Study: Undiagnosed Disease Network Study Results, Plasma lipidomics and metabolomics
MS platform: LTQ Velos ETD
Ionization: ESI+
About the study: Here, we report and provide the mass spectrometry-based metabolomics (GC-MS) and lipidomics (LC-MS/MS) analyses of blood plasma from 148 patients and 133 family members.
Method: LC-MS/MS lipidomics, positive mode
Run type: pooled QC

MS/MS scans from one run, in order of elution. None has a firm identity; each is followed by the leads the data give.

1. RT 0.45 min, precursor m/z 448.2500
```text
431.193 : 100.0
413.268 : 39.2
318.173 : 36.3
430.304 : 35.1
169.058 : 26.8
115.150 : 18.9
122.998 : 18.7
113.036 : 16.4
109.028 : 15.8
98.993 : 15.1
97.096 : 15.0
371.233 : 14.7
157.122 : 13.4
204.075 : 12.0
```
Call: Small ions: 157.122 C9H17O2+, 109.028 C6H5O2+. No formula scored well. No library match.

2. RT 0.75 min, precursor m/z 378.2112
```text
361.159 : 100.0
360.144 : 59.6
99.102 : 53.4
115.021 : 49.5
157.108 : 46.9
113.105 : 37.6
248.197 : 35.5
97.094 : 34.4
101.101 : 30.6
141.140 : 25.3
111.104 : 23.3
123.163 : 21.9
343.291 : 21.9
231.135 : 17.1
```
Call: Best ion formula, uncertain: C17H32NO8+. A better scan would help confirm this. Some main peaks are unassigned, so the spectrum may be mixed.

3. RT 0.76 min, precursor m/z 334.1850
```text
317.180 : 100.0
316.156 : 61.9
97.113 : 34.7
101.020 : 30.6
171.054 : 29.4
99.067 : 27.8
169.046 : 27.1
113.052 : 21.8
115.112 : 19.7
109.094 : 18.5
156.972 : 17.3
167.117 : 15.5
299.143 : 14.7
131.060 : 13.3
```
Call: Small ions: 131.060 C8H7N2+, 115.112 C7H15O+. No formula scored well. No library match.

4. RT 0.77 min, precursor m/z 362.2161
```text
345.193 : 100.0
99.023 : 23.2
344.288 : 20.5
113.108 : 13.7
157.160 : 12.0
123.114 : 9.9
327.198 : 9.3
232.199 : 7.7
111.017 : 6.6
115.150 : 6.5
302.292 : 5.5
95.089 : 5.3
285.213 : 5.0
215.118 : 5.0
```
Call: Ion formula C17H32NO7+; adduct and structure open. A better scan would help confirm this.

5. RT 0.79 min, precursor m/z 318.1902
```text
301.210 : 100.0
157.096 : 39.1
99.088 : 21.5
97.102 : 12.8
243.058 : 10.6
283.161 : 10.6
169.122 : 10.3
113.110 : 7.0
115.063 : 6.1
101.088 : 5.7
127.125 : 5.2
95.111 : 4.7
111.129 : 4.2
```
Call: Ion formula C15H28NO6+; adduct and structure open. A better scan would help confirm this. Some main peaks are unassigned, so the spectrum may be mixed.

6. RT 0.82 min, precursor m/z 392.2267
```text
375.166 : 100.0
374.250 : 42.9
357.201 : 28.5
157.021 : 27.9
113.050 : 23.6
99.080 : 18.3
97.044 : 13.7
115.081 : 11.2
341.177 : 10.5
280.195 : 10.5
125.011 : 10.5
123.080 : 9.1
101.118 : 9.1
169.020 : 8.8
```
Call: Small ions: 123.080 C8H11O+, 99.080 C6H11O+. No formula scored well. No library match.

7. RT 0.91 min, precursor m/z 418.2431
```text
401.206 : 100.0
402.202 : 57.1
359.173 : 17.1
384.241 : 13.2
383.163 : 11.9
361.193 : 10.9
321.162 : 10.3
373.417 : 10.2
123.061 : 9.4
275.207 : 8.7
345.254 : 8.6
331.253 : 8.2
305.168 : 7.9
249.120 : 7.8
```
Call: Best ion formula, uncertain: C20H36NO8+. A better scan would help confirm this.

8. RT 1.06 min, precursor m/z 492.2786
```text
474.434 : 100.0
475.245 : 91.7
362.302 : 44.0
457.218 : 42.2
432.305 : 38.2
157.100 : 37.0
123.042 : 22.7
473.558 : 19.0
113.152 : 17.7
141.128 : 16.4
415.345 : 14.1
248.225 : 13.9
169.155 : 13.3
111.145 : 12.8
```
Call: Ion formula C23H42NO10+; adduct and structure open. A better scan would help confirm this.

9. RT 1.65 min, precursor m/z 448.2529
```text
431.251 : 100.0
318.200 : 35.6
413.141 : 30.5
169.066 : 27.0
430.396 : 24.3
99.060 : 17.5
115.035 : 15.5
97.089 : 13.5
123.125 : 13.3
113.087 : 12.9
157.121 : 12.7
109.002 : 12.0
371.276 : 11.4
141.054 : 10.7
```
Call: Small ions: 141.054 C7H9O3+. No formula scored well. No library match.

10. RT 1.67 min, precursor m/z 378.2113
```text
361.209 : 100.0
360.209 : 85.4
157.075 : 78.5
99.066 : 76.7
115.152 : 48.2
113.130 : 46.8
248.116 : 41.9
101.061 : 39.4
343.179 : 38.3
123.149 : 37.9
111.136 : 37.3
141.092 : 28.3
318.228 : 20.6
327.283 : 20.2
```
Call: Best ion formula, uncertain: C17H32NO8+. A better scan would help confirm this.

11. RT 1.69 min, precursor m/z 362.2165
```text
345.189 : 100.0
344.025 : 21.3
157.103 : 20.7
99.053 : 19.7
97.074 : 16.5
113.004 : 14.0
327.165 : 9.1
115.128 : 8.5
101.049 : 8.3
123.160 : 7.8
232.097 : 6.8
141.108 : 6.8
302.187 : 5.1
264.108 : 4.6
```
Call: C17H32NO7+; most likely C17H28O7 as [M+NH4]+. No structure assigned. A better scan would help confirm this.

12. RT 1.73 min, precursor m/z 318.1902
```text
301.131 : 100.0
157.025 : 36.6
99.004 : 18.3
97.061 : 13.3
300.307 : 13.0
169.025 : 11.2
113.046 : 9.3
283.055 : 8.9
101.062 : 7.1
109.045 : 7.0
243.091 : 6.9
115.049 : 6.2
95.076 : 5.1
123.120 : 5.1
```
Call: Ion formula C15H28NO6+; adduct and structure open. A better scan would help confirm this. Some main peaks are unassigned, so the spectrum may be mixed.

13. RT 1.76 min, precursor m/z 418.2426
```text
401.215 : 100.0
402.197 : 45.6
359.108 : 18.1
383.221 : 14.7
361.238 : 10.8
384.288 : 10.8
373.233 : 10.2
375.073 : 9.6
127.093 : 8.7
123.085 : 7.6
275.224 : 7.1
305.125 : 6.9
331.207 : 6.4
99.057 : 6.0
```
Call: Best ion formula, uncertain: C20H36NO8+. A better scan would help confirm this.

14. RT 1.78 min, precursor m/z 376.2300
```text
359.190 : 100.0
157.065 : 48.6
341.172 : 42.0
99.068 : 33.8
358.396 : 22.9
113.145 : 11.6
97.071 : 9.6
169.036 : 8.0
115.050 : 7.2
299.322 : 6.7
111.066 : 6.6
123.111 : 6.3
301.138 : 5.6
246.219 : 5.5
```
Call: Small ions: 115.050 C4H7N2O2+, 111.066 C4H7N4+. No formula scored well. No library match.

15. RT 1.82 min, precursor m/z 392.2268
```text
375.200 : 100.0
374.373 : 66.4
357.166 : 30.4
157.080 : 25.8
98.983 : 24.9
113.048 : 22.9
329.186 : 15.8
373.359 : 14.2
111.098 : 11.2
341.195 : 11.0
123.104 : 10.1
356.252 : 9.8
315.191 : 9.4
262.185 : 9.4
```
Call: Precursor loses NH3 to 375.200. Best ion formula, uncertain: C19H30N5O4+. A better scan would help confirm this.

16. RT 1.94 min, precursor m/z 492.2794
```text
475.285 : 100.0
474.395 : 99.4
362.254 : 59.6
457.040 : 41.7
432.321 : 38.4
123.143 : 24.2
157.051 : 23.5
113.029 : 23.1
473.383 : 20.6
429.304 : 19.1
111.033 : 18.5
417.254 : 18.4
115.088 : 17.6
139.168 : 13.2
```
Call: Ion formula C23H42NO10+; adduct and structure open. A better scan would help confirm this.

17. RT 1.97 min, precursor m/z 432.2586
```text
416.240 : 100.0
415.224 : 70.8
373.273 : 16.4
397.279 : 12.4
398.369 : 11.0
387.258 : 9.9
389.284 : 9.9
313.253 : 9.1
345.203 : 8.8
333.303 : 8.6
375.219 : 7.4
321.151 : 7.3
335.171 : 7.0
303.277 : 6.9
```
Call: Best ion formula, uncertain: C21H38NO8+.

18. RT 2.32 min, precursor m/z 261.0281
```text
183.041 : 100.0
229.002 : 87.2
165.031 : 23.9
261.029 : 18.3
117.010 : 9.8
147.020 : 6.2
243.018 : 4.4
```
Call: Reads as metal adduct ion.

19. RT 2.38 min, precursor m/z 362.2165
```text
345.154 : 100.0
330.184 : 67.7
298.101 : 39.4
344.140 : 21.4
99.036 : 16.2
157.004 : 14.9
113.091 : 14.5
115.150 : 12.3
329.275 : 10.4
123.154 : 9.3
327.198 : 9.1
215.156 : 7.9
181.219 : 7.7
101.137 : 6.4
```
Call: Ion formula C17H32NO7+; adduct and structure open. A better scan would help confirm this. Some main peaks are unassigned, so the spectrum may be mixed.

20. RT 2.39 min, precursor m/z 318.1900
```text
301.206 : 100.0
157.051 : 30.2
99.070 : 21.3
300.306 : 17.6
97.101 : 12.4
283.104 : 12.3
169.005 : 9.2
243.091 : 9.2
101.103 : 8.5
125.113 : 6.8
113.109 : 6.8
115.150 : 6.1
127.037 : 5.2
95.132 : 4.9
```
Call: Ion formula C15H28NO6+; adduct and structure open. A better scan would help confirm this. Some main peaks are unassigned, so the spectrum may be mixed.

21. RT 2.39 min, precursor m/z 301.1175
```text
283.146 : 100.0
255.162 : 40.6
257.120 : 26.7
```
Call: Best ion formula, uncertain: C16H17N2O4+. Some main peaks are unassigned, so the spectrum may be mixed.

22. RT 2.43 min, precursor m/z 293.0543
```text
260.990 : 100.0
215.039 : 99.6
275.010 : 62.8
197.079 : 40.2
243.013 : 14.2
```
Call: Reads as inorganic or metal-containing ion. A better scan would help confirm this.

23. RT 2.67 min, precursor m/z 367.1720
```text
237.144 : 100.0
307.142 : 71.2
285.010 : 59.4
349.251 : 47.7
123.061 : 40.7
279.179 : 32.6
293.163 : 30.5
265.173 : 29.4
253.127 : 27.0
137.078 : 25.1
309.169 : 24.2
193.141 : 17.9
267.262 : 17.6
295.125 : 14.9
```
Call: Best ion formula, uncertain: C17H28NaO7+. A better scan would help confirm this.

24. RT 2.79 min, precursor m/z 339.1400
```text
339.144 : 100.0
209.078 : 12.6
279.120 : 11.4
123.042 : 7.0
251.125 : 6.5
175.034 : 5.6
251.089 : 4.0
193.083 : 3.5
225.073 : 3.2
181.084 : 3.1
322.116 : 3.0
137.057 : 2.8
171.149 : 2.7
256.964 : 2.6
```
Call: Precursor loses C2H4O2 to 279.120, C6H10O4 to 193.083. No formula scored well. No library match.

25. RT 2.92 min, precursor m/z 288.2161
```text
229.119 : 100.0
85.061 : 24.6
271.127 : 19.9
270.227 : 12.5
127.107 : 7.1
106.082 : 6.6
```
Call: Best ion formula, uncertain: C15H30NO4+. A better scan would help confirm this.

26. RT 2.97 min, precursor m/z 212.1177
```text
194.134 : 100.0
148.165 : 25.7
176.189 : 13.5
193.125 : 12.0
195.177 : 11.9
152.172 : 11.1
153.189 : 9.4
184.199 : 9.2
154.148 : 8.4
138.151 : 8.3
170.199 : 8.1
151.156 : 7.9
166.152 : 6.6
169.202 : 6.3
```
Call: Best ion formula, uncertain: C13H14N3+. A better scan would help confirm this.

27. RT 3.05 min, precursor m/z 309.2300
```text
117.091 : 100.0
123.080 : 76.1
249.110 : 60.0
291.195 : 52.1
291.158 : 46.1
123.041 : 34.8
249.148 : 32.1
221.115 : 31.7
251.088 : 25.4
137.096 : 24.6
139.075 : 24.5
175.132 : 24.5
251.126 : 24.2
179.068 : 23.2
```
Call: Small ions: 117.091 C6H13O2+. No formula scored well. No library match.

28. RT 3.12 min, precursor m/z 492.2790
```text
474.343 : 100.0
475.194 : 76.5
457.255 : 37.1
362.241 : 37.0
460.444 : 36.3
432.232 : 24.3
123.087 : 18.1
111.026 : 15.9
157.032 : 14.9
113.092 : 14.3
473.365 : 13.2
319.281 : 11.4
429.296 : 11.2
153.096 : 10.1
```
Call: Ion formula C23H42NO10+; adduct and structure open. A better scan would help confirm this.

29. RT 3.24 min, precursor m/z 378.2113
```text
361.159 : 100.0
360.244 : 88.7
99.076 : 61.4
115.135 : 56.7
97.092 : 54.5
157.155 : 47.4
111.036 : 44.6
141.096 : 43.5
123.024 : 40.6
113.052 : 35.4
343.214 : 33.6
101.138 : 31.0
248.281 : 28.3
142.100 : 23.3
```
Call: Best ion formula, uncertain: C17H32NO8+. A better scan would help confirm this. Some main peaks are unassigned, so the spectrum may be mixed.
